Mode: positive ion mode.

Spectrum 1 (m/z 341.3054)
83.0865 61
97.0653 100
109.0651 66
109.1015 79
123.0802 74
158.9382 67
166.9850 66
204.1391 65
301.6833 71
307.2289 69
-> Ion formula probably C21H41O3+. Confidence 0.84. The spectrum may be mixed. It comes off at 4.7 min. Collision energy 30.
Peak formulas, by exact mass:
m/z 83.0865 C6H11+
m/z 97.0653 C6H9O+
m/z 109.0651 C7H9O+
m/z 109.1015 C8H13+
m/z 123.0802 C8H11O+
Chance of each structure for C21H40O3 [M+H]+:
Glycidyl stearate, CCCCCCCCCCCCCCCCCC(=O)OCC1CO1, p=0.15
methyl 2-(5-tetradecyloxolan-2-yl)acetate, CCCCCCCCCCCCCCC1CCC(CC(=O)OC)O1, p=0.05
methyl 2-(6-tridecyloxan-2-yl)acetate, CCCCCCCCCCCCCC1CCCC(CC(=O)OC)O1, p=0.05
2-methoxyethyl (Z)-octadec-9-enoate, CCCCCCCCC=CCCCCCCCC(=O)OCCOC, p=0.05
other, p=0.70

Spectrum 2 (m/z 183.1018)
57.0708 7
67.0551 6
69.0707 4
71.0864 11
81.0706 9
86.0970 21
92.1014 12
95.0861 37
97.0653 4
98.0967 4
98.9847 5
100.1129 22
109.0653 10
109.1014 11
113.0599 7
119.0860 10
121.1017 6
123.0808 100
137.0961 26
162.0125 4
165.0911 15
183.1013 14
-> Losses from the precursor: C2H4O2 to 123.0808. Fragments with one fitting formula: 123.0808 C8H11O+, 121.1017 C9H13+, 119.0860 C9H11+, 109.1014 C8H13+, 109.0653 C7H9O+, 95.0861 C7H11+, 81.0706 C6H9+, 71.0864 C5H11+, 67.0551 C5H7+, 57.0708 C4H9+. No confident formula. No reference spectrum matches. The spectrum may be mixed. It comes off at 4.7 min. Collision energy 30.

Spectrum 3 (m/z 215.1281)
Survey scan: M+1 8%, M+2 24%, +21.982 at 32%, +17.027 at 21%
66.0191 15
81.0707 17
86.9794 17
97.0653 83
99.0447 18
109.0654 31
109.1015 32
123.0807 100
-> Ion C11H19O4+, likely [M+H]+ of C11H18O4; structure open. Confidence 0.72. It comes off at 4.7 min. Collision energy 30.
Peak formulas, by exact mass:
m/z 81.0707 C6H9+
m/z 97.0653 C6H9O+
m/z 99.0447 C5H7O2+
m/z 109.0654 C7H9O+
m/z 109.1015 C8H13+
m/z 123.0807 C8H11O+ (loss of C3H8O3)

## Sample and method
Species: Homo sapiens
Acquired on: Thermo Q Exactive Orbitrap
Material: melanoma cells
Extract: methanol
Strain: A375
Method: positive ion mode, C18 reversed phase
Run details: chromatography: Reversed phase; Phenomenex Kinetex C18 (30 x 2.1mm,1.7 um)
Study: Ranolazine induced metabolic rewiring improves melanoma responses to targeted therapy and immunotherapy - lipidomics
